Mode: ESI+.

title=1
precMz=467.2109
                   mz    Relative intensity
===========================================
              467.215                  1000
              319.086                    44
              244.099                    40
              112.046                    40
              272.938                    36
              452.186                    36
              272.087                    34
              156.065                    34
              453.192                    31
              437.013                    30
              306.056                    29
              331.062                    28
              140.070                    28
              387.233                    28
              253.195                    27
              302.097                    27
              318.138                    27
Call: The ion is C24H32N2NaO6+. Another ion of the same compound would help confirm this. Retention time: 212 s.

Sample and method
Source given for the study: animalia
MS platform: maXis
Preparation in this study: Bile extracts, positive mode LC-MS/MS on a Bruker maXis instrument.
Method: positive mode LC-MS/MS, maXis
Material: bile
Data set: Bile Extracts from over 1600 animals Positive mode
